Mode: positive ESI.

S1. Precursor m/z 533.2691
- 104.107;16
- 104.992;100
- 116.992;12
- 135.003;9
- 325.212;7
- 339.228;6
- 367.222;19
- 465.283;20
Small ions: 104.107 C5H14NO+. Ranked ion formulas (unconfirmed): C27H42N4O3PS+, score 0.12. tR 400 s.

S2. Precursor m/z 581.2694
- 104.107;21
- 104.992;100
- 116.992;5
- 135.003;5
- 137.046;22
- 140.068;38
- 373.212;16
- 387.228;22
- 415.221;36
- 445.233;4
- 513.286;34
Small ions: 137.046 C5H5N4O+, 104.107 C5H14NO+. tR 400 s.

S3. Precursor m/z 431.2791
- 67.055;19 = C5H7+
- 69.034;16 = C4H5O+
- 79.054;19 = C6H7+
- 90.977;23
- 91.054;22 = C7H7+
- 93.070;28 = C7H9+
- 95.086;28 = C7H11+
- 105.070;29 = C8H9+
- 107.086;19 = C8H11+
- 117.070;25 = C9H9+
- 119.085;22 = C9H11+
- 129.070;16 = C10H9+
- 131.086;32 = C10H11+
- 143.086;16 = C11H11+
- 171.117;16 = C13H15+
- 391.165;100
- 413.271;19
- 431.282;17 = C26H39O5+ (precursor)
The ion is C26H39O5+. Confidence 0.93. tR 401 s.
